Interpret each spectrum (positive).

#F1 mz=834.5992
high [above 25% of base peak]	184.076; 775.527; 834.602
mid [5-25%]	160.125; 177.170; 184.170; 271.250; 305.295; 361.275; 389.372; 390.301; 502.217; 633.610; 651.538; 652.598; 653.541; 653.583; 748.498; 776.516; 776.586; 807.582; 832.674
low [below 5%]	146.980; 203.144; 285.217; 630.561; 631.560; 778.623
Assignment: Probably PC 40:6, C48H84NO8P, as [M+H]+. (p = 0.74). tR 10.6 min.

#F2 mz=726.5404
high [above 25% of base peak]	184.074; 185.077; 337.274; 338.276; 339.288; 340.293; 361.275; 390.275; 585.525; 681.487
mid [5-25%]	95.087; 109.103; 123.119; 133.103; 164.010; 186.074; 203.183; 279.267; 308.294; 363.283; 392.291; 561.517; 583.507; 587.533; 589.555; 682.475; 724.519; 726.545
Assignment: Ion formula probably C41H77NO7P+. Class: Glycerophospholipids. (p = 0.79). tR 11.4 min.

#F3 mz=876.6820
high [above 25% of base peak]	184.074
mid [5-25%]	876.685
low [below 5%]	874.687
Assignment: C52H95NO7P+; most likely C52H94NO7P as [M+H]+. No structure assigned. (p = 0.84). tR 10.2 min.

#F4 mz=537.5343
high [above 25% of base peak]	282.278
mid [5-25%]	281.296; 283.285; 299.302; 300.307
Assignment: [M+H]+ of C34H68N2O2; a weak lead is N-[2-(hexadecanoylamino)ethyl]hexadecanamide, CCCCCCCCCCCCCCCC(=O)NCCNC(=O)CCCCCCCCCCCCCCC or something close to it. (p = 0.67). tR 10.1 min.
Candidates for C34H68N2O2 [M+H]+, with the chance of each: N-[2-(hexadecanoylamino)ethyl]hexadecanamide, CCCCCCCCCCCCCCCC(=O)NCCNC(=O)CCCCCCCCCCCCCCC (0.67) | none of these (0.33)

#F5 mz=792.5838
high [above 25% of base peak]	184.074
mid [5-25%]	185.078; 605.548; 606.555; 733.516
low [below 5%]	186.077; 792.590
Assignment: Ion formula probably C46H83NO7P+. A better scan would help confirm this. (p = 0.57). tR 10.2 min.

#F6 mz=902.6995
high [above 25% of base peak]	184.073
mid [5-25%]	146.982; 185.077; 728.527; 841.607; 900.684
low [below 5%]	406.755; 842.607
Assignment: Ion formula probably C54H97NO7P+. (p = 0.67). tR 10.2 min.

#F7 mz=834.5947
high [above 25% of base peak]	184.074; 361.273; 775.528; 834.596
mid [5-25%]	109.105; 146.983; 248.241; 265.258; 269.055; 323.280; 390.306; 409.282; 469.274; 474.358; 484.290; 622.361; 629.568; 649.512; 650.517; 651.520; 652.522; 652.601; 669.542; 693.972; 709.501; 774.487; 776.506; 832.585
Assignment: Probably PC 40:6, C48H84NO8P, as [M+H]+. (p = 0.74). tR 11.2 min.

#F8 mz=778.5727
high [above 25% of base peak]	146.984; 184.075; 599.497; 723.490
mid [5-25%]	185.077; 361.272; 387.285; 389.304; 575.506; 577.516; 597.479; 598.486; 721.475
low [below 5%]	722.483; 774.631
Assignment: C45H81NO7P+; most likely C45H80NO7P as [M+H]+. No structure assigned. (p = 0.73). tR 10.3 min.

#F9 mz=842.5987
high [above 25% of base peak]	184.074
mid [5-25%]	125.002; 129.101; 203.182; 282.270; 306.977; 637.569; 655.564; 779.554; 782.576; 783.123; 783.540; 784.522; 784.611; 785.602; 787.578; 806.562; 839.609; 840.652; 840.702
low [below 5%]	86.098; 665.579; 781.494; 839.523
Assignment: Ion formula probably C48H86NNaO7P+. This ion alone may not settle the call. (p = 0.73). tR 10.6 min.

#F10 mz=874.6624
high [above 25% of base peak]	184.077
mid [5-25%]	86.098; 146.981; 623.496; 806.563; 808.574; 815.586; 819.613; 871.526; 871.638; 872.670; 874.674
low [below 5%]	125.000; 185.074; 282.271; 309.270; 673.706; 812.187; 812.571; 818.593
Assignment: A weak lead: PC O-44:7, C52H92NO7P, [M+H]+. A better scan would help confirm this. (p = 0.61). tR 11.1 min.

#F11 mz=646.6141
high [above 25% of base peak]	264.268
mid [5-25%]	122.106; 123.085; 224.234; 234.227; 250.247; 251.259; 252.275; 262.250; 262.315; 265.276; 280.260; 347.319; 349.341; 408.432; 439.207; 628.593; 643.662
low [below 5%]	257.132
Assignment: C42H80NO3+; most likely C42H79NO3 as [M+H]+. No structure assigned. (p = 0.74). tR 11.0 min.

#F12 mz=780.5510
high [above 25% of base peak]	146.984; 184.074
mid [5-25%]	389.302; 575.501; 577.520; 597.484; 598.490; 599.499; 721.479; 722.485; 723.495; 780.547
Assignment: Ion formula probably C42H80NNaO8P+. (p = 0.62). tR 11.2 min.

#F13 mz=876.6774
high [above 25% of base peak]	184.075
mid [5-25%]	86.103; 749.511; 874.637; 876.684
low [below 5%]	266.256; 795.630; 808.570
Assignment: A weak lead: PC O-44:6, C52H94NO7P, [M+H]+. (p = 0.69). tR 11.3 min.

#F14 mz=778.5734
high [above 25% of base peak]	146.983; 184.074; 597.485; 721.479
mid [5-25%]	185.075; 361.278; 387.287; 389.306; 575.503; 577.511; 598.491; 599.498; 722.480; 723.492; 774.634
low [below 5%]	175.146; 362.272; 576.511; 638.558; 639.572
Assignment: Ion formula probably C43H82NNaO7P+. A better scan would help confirm this. (p = 0.72). tR 10.8 min.

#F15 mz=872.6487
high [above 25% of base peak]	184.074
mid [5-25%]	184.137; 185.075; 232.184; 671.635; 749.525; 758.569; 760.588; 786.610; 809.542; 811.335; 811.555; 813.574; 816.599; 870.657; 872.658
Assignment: Ion formula probably C52H91NO7P+. A better scan would help confirm this. (p = 0.70). tR 10.5 min.

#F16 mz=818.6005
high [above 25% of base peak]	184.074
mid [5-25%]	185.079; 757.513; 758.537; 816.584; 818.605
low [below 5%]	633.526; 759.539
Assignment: A weak lead: PC O-40:7, C48H84NO7P, [M+H]+. A better scan would help confirm this. (p = 0.56). tR 11.2 min.

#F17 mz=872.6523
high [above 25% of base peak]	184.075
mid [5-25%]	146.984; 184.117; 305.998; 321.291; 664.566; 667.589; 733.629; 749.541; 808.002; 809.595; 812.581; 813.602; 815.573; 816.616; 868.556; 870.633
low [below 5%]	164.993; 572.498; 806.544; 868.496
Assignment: Ion formula probably C50H92NNaO7P+. This ion alone may not settle the call. (p = 0.83). tR 10.9 min.

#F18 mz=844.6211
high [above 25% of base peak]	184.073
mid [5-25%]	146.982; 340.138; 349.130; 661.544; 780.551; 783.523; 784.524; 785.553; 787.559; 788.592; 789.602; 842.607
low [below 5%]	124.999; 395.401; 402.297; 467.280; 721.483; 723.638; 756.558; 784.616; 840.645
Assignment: Ion formula probably C48H88NNaO7P+. (p = 0.52). tR 10.5 min.

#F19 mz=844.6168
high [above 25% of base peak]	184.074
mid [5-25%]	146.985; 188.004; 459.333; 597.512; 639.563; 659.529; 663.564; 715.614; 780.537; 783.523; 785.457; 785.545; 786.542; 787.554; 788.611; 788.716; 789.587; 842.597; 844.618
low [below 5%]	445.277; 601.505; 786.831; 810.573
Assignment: Ion formula probably C48H88NNaO7P+. (p = 0.52). tR 11.1 min.

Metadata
Sample origin: Homo sapiens
Instrument: maXis
Sample: a blank or control run
Material: sputum
Clinical group: cystic fibrosis
Method: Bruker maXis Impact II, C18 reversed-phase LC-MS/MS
Extract: ethyl acetate and methanol
Study: Longitudinal CF Sputum Samples
MassIVE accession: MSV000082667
